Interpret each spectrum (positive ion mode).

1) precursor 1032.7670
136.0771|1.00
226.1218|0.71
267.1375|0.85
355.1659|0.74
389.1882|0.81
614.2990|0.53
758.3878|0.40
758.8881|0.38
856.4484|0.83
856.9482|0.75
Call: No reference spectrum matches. Formula: undetermined. Observed at 4.1 min.

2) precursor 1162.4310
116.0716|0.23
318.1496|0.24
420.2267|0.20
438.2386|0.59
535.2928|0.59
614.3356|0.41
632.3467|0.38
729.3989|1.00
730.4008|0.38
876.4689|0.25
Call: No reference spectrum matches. Formula: undetermined. Observed at 4.5 min.

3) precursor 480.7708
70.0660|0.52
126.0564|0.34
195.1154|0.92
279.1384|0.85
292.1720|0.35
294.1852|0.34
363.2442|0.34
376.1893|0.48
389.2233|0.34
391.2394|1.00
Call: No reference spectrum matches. Formula: undetermined. By mass alone: 70.0660 C4H8N+. Observed at 3.3 min.

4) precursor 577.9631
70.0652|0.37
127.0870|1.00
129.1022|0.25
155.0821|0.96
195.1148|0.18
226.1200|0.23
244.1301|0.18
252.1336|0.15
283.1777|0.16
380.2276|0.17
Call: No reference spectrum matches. Formula: undetermined. By mass alone: 155.0821 C7H11N2O2+, 127.0870 C6H11N2O+, 70.0652 C4H8N+. Observed at 2.5 min.

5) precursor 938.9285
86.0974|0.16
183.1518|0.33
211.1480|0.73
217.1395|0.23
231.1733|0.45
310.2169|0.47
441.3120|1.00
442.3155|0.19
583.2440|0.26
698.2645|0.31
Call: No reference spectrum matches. Formula: undetermined. Observed at 4.2 min.

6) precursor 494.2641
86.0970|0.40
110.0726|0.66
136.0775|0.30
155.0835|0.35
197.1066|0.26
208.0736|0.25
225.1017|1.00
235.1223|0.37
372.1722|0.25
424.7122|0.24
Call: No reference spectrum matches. Formula: undetermined. By mass alone: 86.0970 C5H12N+. Observed at 4.0 min.

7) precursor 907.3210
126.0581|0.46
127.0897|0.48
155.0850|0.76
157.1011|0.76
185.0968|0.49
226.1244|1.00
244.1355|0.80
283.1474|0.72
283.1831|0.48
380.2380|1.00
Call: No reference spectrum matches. Formula: undetermined. By mass alone: 157.1011 C12H13+, 155.0850 C12H11+. Observed at 2.9 min.

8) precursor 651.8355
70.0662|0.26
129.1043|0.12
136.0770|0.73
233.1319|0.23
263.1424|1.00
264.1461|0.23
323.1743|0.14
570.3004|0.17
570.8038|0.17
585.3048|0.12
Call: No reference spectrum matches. Formula: undetermined. Observed at 4.1 min.

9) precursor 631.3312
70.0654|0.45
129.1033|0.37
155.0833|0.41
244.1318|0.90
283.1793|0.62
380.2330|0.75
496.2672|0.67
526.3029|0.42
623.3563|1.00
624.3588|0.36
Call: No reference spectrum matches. Formula: undetermined. By mass alone: 70.0654 C4H8N+. Observed at 2.6 min.

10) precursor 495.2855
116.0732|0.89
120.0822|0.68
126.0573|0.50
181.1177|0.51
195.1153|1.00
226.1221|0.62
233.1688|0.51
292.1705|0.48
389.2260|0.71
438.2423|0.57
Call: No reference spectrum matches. Formula: undetermined. Observed at 3.5 min.

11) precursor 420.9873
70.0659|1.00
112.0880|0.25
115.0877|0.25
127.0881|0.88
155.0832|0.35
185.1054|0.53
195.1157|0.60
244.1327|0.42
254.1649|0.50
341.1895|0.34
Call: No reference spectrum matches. Formula: undetermined. By mass alone: 70.0659 C4H8N+. Observed at 2.6 min.

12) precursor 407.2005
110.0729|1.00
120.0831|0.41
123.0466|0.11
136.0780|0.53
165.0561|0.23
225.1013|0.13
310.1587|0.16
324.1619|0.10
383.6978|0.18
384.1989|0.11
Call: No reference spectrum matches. Formula: undetermined. Observed at 3.5 min.

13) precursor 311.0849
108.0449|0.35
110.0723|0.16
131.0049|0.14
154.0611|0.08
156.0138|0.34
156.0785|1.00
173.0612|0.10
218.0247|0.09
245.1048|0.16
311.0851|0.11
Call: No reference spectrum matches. Formula: undetermined. By mass alone: 154.0611 C6H8N3O2+, 108.0449 C6H6NO+. Observed at 4.0 min.

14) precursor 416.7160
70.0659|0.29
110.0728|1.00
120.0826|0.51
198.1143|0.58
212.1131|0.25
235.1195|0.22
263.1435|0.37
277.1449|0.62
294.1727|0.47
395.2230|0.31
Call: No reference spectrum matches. Formula: undetermined. By mass alone: 70.0659 C4H8N+. Observed at 3.4 min.

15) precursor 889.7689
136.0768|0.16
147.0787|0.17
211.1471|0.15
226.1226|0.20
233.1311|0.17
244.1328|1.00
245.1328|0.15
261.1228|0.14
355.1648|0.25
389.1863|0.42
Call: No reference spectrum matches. Formula: undetermined. Observed at 3.9 min.

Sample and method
Species: Homo sapiens
MS platform: maXis
Preparation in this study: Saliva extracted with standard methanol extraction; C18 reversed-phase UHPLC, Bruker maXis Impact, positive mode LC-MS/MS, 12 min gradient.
Time: time point 6
Extract: methanol
Material: saliva
Title: SEED - Saliva Metabolomics
Accession: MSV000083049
